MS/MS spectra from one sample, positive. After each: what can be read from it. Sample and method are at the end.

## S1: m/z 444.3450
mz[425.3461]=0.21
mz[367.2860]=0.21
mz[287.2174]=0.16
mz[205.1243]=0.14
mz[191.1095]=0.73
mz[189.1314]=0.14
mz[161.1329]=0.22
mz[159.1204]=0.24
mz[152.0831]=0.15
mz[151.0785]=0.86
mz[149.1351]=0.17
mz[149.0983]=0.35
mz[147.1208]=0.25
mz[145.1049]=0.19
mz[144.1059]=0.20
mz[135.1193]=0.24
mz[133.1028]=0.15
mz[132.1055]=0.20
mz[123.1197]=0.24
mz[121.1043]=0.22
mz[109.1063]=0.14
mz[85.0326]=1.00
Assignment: Not annotated. RT 6.0 min.

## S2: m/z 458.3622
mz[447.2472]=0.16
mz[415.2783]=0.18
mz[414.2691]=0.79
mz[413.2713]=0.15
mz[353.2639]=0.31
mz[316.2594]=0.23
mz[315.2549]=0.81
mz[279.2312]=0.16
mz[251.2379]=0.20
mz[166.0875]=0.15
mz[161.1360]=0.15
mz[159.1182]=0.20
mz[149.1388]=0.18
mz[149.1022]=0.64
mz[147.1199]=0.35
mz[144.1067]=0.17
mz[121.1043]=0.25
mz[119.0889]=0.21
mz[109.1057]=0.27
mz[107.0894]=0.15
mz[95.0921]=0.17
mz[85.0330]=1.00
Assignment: No annotation. RT 5.9 min.

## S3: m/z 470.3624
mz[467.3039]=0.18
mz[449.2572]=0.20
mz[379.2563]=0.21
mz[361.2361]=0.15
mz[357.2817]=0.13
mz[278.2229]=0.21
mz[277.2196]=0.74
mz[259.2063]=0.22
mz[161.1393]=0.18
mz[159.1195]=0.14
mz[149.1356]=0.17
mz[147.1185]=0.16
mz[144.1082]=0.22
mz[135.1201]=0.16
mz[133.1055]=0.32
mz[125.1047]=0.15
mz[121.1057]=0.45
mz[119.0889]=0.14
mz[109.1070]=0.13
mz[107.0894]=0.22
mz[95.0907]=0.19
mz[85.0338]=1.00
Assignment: No annotation. RT 6.2 min.

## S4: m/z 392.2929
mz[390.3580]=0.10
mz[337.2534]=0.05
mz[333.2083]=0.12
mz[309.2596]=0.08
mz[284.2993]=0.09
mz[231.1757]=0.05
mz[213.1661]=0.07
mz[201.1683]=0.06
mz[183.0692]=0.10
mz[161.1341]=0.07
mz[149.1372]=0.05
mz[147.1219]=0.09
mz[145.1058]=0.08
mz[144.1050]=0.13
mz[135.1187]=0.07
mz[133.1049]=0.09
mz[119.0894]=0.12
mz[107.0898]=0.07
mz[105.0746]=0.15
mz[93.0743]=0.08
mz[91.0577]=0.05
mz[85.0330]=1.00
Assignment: No annotation. RT 6.0 min.

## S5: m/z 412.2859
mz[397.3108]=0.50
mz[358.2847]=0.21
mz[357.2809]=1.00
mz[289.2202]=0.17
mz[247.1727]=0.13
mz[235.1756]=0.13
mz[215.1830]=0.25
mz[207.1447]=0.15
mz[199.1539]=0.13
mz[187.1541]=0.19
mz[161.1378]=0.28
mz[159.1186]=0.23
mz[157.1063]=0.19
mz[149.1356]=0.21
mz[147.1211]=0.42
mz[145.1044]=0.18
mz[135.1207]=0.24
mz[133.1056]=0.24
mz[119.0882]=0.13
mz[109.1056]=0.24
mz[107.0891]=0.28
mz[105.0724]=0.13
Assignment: No annotation. RT 6.2 min.

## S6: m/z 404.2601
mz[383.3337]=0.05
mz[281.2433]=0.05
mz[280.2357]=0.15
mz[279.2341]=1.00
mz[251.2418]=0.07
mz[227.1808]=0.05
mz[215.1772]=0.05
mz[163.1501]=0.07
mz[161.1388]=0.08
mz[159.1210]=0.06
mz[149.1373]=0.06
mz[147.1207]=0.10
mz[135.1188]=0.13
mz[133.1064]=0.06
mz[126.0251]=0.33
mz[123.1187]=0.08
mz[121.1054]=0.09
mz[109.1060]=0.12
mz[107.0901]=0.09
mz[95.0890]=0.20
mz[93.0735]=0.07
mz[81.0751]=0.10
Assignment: Unknown. RT 6.0 min.

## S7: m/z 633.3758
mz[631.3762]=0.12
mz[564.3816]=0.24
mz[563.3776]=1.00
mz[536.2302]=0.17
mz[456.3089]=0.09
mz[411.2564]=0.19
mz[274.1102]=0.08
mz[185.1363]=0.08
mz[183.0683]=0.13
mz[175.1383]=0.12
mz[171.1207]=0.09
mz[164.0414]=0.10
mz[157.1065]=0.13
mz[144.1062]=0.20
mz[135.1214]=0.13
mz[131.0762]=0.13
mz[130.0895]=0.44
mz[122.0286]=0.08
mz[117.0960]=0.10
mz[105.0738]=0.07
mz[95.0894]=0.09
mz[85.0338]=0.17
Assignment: No annotation. RT 6.1 min.

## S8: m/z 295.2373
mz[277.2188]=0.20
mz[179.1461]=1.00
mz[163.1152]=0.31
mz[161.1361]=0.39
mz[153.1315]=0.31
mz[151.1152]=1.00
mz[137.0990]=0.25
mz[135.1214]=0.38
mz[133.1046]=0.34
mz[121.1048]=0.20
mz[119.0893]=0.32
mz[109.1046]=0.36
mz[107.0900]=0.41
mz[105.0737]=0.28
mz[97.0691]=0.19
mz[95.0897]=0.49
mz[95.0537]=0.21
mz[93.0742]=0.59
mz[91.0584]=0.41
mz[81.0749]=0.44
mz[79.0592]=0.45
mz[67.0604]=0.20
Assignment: Unassigned. RT 6.8 min.

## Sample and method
Organism or sample type: Mus musculus
Mass spectrometer: impact
Study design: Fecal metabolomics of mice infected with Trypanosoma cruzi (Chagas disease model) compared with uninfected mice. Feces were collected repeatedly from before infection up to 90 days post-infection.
Infection phase: post
Health: Chagas disease (infected)
Latitude and longitude as deposited: 32.84 N, 117.26 W
Method: LC-MS C18 positive ESI, maXis Impact
Treatment: Trypanosoma cruzi infection (CL+Luc)
Time: day 64 post-infection
Extract: 50% methanol
Material: feces
Tags: Chagas, fecal, Trypanosoma cruzi
Repository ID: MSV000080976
